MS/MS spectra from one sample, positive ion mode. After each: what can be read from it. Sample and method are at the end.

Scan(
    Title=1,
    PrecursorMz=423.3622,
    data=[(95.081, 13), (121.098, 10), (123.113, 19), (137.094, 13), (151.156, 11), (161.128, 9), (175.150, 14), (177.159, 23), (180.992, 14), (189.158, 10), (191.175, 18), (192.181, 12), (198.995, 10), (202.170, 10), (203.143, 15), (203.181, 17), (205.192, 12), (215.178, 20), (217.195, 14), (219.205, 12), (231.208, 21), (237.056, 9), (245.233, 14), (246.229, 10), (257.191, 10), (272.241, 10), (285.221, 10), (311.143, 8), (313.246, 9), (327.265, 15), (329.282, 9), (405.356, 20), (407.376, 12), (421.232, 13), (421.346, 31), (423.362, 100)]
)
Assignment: Ion formula probably C30H47O+. It comes off at 357 s.

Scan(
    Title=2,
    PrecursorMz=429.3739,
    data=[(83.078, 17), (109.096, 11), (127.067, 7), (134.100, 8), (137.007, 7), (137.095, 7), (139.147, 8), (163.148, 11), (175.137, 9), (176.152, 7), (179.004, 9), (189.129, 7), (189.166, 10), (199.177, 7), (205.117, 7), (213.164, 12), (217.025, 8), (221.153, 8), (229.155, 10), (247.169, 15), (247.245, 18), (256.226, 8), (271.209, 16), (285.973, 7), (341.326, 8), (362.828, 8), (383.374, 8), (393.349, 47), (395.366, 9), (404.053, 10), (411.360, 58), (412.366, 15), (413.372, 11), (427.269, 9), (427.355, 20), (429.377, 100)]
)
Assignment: Neutral losses: H2O to 411.360, 2 H2O to 393.349. Ranked ion formulas (unconfirmed): C29H49O2+ (56% of fragment height). Under C29H49O2+: assigned ions: 411.360 C29H47O+, 393.349 C29H45+, 247.169 C16H23O2+, 221.153 C14H21O2+, 213.164 C16H21+, 163.148 C12H19+, 139.147 C10H19+, 137.095 C9H13O+. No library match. It comes off at 358 s.

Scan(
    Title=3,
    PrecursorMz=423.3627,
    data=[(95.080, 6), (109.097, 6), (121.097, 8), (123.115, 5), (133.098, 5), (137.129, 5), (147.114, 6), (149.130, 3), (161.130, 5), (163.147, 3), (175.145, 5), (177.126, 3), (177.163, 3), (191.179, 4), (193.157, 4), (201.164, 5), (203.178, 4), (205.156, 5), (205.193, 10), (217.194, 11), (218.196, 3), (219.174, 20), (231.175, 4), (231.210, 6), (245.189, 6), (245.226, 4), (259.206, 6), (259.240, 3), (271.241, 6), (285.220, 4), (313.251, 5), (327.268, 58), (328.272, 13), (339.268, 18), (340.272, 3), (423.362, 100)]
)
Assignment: C30H47O+; most likely C30H46O as [M+H]+. No structure assigned. Estimated probability 0.85. It comes off at 359 s.
Peak assignments: 123.115 = C9H15+ | 161.130 = C12H17+ | 163.147 = C12H19+ | 177.126 = C12H17O+ | 177.163 = C13H21+ | 191.179 = C14H23+ | 193.157 = C13H21O+ | 201.164 = C15H21+ | 203.178 = C15H23+ | 205.156 = C14H21O+ | 205.193 = C15H25+ | 217.194 = C16H25+ | 219.174 = C15H23O+ | 231.175 = C16H23O+ loss of C14H24 | 231.210 = C17H27+ loss of C13H20O | 245.189 = C17H25O+ loss of C13H22 | 245.226 = C18H29+ loss of C12H18O | 259.206 = C18H27O+ loss of C12H20 | 259.240 = C19H31+ loss of C11H16O | 271.241 = C20H31+ loss of C10H16O | 285.220 = C20H29O+ loss of C10H18 | 313.251 = C22H33O+ loss of C8H14 | 327.268 = C23H35O+ loss of C7H12 | 339.268 = C24H35O+ loss of C6H12 | 423.362 = C30H47O+ precursor

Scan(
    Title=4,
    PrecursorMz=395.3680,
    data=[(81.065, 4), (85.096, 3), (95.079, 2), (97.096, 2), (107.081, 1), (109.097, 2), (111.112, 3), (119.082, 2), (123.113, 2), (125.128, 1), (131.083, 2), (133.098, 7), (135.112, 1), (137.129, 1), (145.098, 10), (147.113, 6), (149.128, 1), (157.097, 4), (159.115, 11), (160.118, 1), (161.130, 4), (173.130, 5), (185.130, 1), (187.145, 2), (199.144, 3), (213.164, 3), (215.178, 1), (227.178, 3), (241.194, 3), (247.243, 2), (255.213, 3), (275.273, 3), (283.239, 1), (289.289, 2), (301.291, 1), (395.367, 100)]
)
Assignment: Ion formula probably C29H47+. A better scan would help confirm this. It comes off at 359 s.

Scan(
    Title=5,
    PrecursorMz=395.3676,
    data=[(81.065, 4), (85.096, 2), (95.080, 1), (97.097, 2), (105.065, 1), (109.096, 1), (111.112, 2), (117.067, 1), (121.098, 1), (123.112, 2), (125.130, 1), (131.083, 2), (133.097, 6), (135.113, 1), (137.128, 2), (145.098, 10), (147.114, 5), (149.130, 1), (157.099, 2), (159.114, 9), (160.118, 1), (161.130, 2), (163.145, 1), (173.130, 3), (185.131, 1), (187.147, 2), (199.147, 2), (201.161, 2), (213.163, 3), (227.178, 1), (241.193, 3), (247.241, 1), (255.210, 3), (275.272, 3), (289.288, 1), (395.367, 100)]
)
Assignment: Ion formula probably C29H47+. A better scan would help confirm this. It comes off at 360 s.

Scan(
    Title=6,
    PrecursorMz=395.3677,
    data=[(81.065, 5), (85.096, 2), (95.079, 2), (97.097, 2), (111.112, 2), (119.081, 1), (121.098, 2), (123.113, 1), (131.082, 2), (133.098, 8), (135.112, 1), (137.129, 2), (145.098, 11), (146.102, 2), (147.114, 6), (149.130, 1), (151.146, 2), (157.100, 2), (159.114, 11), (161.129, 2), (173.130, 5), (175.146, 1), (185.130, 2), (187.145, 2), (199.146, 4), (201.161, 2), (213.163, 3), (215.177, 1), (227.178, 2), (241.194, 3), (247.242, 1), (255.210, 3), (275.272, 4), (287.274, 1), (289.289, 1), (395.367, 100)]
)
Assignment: Ion formula probably C29H47+. A better scan would help confirm this. It comes off at 361 s.

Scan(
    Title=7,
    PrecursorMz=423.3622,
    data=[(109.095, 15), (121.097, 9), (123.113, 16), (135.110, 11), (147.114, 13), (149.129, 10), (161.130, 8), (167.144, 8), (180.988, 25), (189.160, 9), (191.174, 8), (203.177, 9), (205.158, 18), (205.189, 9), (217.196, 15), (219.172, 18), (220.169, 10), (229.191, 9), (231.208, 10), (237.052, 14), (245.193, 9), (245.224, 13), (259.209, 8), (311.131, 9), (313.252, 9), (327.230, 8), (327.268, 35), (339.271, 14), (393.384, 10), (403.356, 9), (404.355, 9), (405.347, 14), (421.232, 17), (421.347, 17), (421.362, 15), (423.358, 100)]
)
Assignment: Ion formula probably C30H47O+. It comes off at 361 s.

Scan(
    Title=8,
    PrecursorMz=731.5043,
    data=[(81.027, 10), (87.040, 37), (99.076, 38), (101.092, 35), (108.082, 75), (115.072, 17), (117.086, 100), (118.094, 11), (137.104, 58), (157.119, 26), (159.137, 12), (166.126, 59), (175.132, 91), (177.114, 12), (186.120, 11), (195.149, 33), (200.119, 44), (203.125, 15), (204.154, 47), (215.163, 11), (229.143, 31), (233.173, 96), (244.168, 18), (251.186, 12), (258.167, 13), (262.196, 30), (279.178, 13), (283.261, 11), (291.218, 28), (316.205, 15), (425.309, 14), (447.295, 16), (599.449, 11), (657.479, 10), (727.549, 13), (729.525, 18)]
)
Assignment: Ion formula probably C41H73NaO7P+. Another ion of the same compound would help confirm this. Some main peaks are unassigned, so the spectrum may be mixed. It comes off at 366 s.

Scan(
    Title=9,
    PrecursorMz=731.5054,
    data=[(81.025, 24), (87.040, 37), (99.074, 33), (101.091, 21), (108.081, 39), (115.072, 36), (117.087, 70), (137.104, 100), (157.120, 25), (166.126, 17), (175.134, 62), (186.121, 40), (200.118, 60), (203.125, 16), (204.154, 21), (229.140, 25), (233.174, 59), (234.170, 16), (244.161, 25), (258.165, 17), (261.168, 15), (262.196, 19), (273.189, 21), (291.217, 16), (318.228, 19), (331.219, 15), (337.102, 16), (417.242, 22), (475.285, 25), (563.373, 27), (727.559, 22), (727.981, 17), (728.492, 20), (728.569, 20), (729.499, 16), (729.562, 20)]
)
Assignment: Ion formula probably C41H73NaO7P+. Another ion of the same compound would help confirm this. Some main peaks are unassigned, so the spectrum may be mixed. It comes off at 368 s.

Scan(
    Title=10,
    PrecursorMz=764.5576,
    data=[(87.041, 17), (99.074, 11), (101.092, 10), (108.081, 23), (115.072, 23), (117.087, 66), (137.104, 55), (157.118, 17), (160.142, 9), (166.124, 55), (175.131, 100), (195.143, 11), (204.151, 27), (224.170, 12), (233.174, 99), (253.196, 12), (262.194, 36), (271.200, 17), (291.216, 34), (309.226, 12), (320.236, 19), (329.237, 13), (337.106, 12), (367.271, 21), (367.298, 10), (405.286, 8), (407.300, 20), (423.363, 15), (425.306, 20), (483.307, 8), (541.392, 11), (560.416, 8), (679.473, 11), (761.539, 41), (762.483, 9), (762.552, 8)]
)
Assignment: Low-mass fragments fit 160.142 C7H18N3O+, 108.081 C7H10N+. No confident formula. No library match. It comes off at 370 s.

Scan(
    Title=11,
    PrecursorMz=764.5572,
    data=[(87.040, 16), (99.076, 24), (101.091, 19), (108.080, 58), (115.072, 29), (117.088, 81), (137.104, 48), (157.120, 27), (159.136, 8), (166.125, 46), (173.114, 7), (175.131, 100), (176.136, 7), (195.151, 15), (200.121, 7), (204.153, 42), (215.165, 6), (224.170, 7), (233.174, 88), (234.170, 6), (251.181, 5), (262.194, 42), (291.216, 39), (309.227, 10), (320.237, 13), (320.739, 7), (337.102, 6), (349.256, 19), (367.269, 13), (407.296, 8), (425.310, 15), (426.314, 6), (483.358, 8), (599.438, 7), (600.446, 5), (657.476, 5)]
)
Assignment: Tentatively the lipid HexCer 36:2;O3 (C42H79NO9, [M+Na]+). Another ion of the same compound would help confirm this. Estimated probability 0.62. It comes off at 372 s.
Peak assignments: 108.080 = C7H10N+ | 157.120 = C9H17O2+ | 159.136 = C9H19O2+ | 175.131 = C9H19O3+ | 233.174 = C12H25O4+ | 234.170 = C11H24NO4+ | 251.181 = C19H23+ | 291.216 = C15H31O5+ | 309.227 = C15H33O6+ | 320.237 = C23H30N+ | 349.256 = C18H37O6+ | 367.269 = C18H39O7+ | 425.310 = C21H45O8+

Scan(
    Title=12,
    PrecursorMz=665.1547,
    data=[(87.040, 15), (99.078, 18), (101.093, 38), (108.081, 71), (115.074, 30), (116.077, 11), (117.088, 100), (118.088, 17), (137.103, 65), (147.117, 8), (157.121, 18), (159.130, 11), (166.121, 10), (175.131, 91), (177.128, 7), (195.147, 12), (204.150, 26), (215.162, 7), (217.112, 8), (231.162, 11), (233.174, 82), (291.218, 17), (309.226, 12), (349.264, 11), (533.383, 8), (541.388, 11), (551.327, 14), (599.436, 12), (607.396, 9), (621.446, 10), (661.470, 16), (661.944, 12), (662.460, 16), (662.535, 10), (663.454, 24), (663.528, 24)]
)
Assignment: Low-mass fragments fit 147.117 C11H15+, 108.081 C7H10N+. No confident formula. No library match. It comes off at 376 s.

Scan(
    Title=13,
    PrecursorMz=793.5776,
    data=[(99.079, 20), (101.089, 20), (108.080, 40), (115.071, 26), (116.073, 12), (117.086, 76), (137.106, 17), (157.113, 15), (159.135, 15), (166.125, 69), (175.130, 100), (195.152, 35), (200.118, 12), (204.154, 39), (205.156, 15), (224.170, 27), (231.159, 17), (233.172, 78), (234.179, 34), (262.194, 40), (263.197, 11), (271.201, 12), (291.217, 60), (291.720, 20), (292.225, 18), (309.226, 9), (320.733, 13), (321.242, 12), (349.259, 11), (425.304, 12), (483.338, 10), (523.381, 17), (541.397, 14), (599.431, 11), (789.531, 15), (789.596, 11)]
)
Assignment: Ion formula probably C44H83NaO8P+. Another ion of the same compound would help confirm this. Estimated probability 0.81. It comes off at 379 s.
Peak assignments: 99.079 = C6H11O+ | 175.130 = C9H19O3+ | 231.159 = C12H23O4+ | 233.172 = C12H25O4+ | 271.201 = C17H28NaO+ | 523.381 = C29H57NaO4P+

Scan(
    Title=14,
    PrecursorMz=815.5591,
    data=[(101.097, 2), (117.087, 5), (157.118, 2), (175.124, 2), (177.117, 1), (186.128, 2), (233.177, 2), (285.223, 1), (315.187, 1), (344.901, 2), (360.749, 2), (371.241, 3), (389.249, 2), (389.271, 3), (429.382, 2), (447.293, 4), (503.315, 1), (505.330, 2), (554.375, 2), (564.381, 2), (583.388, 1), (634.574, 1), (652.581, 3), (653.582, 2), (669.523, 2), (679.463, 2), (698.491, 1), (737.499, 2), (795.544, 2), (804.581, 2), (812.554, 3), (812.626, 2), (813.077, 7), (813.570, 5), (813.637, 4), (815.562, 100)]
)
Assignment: Ion formula probably C46H81NaO8P+. Another ion of the same compound would help confirm this. It comes off at 379 s.

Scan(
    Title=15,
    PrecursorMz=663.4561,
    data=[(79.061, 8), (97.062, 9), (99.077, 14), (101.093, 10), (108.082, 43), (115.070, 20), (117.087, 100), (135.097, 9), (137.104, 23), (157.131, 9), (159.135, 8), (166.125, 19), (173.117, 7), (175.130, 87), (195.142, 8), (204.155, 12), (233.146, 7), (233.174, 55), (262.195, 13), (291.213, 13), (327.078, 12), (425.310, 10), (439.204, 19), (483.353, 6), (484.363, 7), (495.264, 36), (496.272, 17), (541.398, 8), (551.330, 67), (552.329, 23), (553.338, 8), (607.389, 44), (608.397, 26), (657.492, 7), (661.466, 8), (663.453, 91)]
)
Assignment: Ion formula probably C42H64O4P+. It comes off at 379 s.

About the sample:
Organism: Homo sapiens
Instrument: maXis
Sample metadata: clinical group: healthy; material: skin
Study: DrugMetabolism
Accession: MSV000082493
